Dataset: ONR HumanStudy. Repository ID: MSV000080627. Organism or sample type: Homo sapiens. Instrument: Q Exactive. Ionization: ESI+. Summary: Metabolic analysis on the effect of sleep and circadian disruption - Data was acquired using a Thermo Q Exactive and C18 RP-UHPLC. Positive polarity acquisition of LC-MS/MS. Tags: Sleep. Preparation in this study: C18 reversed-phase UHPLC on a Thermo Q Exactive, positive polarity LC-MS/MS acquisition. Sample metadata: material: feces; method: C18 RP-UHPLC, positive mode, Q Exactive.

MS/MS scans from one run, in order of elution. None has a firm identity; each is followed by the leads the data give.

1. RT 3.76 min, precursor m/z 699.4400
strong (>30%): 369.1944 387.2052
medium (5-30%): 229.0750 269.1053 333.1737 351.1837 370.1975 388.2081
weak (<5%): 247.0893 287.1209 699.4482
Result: No confident formula. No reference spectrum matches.

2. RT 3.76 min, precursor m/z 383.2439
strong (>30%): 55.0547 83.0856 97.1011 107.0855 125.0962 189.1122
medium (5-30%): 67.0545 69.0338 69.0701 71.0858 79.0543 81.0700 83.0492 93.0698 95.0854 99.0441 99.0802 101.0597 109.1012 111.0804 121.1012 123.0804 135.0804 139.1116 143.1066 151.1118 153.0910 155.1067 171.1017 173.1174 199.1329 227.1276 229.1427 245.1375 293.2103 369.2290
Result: Likely formula C21H34O6 ([M+H]+, ion C21H35O6+). (p = 0.78).
Annotated peaks: 369.2290: C20H33O6+ (loss of CH2) | 293.2103: C18H29O3+ (loss of C3H6O3) | 245.1375: C12H21O5+ | 229.1427: C12H21O4+ | 227.1276: C12H19O4+ | 199.1329: C11H19O3+ | 189.1122: C9H17O4+ | 173.1174: C9H17O3+ | 171.1017: C9H15O3+ | 155.1067: C9H15O2+ | 153.0910: C9H13O2+ | 151.1118: C10H15O+ | 143.1066: C8H15O2+ | 139.1116: C9H15O+ | 121.1012: C9H13+ | 111.0804: C7H11O+ | 109.1012: C8H13+ | 107.0855: C8H11+ | 101.0597: C5H9O2+ | 99.0802: C6H11O+ | 99.0441: C5H7O2+ | 97.1011: C7H13+ | 95.0854: C7H11+ | 93.0698: C7H9+ | 83.0856: C6H11+ | 83.0492: C5H7O+ | 81.0700: C6H9+ | 79.0543: C6H7+ | 71.0858: C5H11+ | 69.0701: C5H9+ | 69.0338: C4H5O+ | 67.0545: C5H7+ | 55.0547: C4H7+

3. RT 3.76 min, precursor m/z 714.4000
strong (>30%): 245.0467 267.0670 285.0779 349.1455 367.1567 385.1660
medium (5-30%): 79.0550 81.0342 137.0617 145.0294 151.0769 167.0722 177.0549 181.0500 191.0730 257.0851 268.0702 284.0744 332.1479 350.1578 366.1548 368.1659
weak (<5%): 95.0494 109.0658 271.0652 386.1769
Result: By mass alone: 81.0342 C5H5O+, 79.0550 C6H7+. No confident formula. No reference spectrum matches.
